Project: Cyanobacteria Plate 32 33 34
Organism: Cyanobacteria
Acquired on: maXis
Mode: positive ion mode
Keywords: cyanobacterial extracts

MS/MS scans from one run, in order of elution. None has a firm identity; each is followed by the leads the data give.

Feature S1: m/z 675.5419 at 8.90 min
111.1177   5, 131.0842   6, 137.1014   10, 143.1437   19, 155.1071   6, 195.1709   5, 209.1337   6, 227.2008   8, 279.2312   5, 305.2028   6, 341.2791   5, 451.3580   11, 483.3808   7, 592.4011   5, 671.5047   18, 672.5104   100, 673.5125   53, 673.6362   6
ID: By mass alone: 155.1071 C9H15O2+, 143.1437 C9H19O+, 111.1177 C8H15+. No formula scored well. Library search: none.

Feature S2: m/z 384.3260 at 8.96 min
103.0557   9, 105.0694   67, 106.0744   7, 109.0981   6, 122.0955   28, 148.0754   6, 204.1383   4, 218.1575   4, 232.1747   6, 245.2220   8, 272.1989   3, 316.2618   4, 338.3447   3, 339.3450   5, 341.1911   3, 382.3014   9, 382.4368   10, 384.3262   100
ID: Candidate ion formulas, none certain: C26H42NO+, score 0.65. The first would be C26H41NO as [M+H]+. If C26H42NO+: assigned ions: 316.2618 C21H34NO+, 204.1383 C13H18NO+, 148.0754 C9H10NO+, 122.0955 C8H12N+, 105.0694 C8H9+. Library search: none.

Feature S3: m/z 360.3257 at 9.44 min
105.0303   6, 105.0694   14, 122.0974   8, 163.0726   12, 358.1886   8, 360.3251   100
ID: The ion is C24H42NO+. A better scan would help confirm this.

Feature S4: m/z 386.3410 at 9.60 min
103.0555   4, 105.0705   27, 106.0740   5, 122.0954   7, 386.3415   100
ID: A weak lead: FA 18:1 amide of phenethylamine, C26H43NO, [M+H]+. (p = 0.66).
Annotated peaks: 105.0705 = C8H9+; 122.0954 = C8H12N+; 386.3415 = precursor

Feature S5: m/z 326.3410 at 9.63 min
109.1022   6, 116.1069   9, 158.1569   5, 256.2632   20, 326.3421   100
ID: Likely amylamine-C16:0, CCCCCCCCCCCCCCCC(=O)NCCCCC or a close isomer (C21H43NO, [M+H]+). (p = 0.81).
Candidates for C21H43NO [M+H]+, with the chance of each: 0.30 N-(3-methylbutyl)hexadecanamide, CCCCCCCCCCCCCCCC(=O)NCCC(C)C; 0.04 amylamine-C16:0, CCCCCCCCCCCCCCCC(=O)NCCCCC; 0.66 none of these
Annotated peaks: 109.1022 = C8H13+; 116.1069 = C6H14NO+; 256.2632 = C16H34NO+ (loss of C5H10); 326.3421 = precursor

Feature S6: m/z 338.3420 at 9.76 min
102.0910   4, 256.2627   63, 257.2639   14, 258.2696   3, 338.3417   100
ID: Likely N-cyclohexylhexadecanamide, CCCCCCCCCCCCCCCC(=O)NC1CCCCC1 or a close isomer (C22H43NO, [M+H]+). Class: Fatty Acyls. (p = 0.75).
Candidates for C22H43NO [M+H]+, with the chance of each: 0.75 N-cyclohexylhexadecanamide, CCCCCCCCCCCCCCCC(=O)NC1CCCCC1; 0.25 none of these
Annotated peaks: 102.0910 = C5H12NO+; 256.2627 = C16H34NO+ (loss of C6H10); 338.3417 = precursor

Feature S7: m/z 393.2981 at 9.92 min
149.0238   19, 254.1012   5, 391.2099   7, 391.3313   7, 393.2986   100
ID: Tentative composition C22H42NaO4+. A better scan would help confirm this.

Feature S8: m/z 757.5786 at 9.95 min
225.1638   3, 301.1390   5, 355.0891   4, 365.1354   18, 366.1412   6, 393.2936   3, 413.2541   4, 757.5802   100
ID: Candidate ion formulas, none certain: C43H82O8P+, score 0.16. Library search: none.

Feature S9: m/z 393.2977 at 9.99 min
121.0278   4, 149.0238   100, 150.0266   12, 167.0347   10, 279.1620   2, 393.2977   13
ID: C22H42NaO4+; most likely C22H42O4 as [M+Na]+. No structure assigned.

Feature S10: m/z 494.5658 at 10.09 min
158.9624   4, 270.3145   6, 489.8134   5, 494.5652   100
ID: The ion is C34H72N+.

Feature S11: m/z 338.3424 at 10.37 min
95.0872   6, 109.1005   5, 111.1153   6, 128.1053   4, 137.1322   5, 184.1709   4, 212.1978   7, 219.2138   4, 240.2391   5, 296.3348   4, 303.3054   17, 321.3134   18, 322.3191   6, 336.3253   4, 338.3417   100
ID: The ion is C22H44NO+. A better scan would help confirm this.

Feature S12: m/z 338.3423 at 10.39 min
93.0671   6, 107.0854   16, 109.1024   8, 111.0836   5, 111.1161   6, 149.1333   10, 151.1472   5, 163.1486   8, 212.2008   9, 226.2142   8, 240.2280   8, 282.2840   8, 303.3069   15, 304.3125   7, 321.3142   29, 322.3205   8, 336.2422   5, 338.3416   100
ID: A weak lead: FA 22:1 amide, C22H43NO, [M+H]+. A better scan would help confirm this. (p = 0.51).
Annotated peaks: 107.0854 = C8H11+; 111.1161 = C8H15+; 149.1333 = C11H17+ (loss of C11H27NO); 151.1472 = C11H19+ (loss of C11H25NO); 163.1486 = C12H19+ (loss of C10H25NO); 212.2008 = C13H26NO+ (loss of C9H18); 321.3142 = C22H41O+ (loss of NH3); 338.3416 = precursor

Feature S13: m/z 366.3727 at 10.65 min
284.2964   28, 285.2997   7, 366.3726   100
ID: Tentatively N-cyclohexyloctadecanamide, CCCCCCCCCCCCCCCCCC(=O)NC1CCCCC1 or a related isomer (C24H47NO, [M+H]+). (p = 0.66).
Candidates for C24H47NO [M+H]+, with the chance of each: 0.66 N-cyclohexyloctadecanamide, CCCCCCCCCCCCCCCCCC(=O)NC1CCCCC1; 0.34 none of these
Annotated peaks: 284.2964 = C18H38NO+ (loss of C6H10); 366.3726 = precursor

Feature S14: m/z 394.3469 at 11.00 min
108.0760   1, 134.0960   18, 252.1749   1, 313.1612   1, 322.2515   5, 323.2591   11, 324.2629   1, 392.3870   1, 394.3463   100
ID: [M+H]+ of C28H43N; best candidate, uncertain: DODPA, CC(C)(C)CC(C)(C)c1ccc(Nc2ccc(C(C)(C)CC(C)(C)C)cc2)cc1. Class: Benzene and substituted derivatives. (p = 0.69).
Candidates for C28H43N [M+H]+, with the chance of each: 0.69 DODPA, CC(C)(C)CC(C)(C)c1ccc(Nc2ccc(C(C)(C)CC(C)(C)C)cc2)cc1; 0.12 CCCCCC(C)(C)c1ccc(Nc2ccc(C(C)(C)CCCCC)cc2)cc1; 0.04 CCC(C)(C)C(C)(C)c1ccc(Nc2ccc(C(C)(C)C(C)(C)CC)cc2)cc1; 0.15 none of these
Annotated peaks: 134.0960 = C9H12N+; 252.1749 = C18H22N+ (loss of C10H22); 322.2515 = C23H32N+ (loss of C5H12); 323.2591 = C23H33N+•; 394.3463 = precursor

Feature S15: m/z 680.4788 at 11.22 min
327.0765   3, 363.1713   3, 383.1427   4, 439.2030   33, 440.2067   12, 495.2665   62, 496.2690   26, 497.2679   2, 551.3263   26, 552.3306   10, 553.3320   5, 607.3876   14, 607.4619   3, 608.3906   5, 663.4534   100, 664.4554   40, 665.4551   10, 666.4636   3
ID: [M+NH4]+ of C42H63O4P, probably Tris(2,4-di-tert-butylphenyl)phosphate, CC(C)(C)c1ccc(OP(=O)(Oc2ccc(C(C)(C)C)cc2C(C)(C)C)Oc2ccc(C(C)(C)C)cc2C(C)(C)C)c(C(C)(C)C)c1. Class: Organic phosphoric acids and derivatives. (p = 0.83).
Candidates for C42H63O4P [M+NH4]+, with the chance of each: 0.83 Tris(2,4-di-tert-butylphenyl)phosphate, CC(C)(C)c1ccc(OP(=O)(Oc2ccc(C(C)(C)C)cc2C(C)(C)C)Oc2ccc(C(C)(C)C)cc2C(C)(C)C)c(C(C)(C)C)c1; 0.17 none of these
Annotated peaks: 439.2030 = C26H32O4P+; 495.2665 = C30H40O4P+ (loss of C12H27N); 551.3263 = C34H48O4P+ (loss of C8H19N); 607.3876 = C38H56O4P+ (loss of C4H11N); 663.4534 = C42H64O4P+ (loss of NH3)

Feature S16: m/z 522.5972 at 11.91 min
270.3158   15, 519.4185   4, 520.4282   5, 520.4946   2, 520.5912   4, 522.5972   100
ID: The ion is C36H76N+.

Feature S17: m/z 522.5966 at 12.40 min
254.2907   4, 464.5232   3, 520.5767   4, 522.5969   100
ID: The ion is C36H76N+. A better scan would help confirm this.
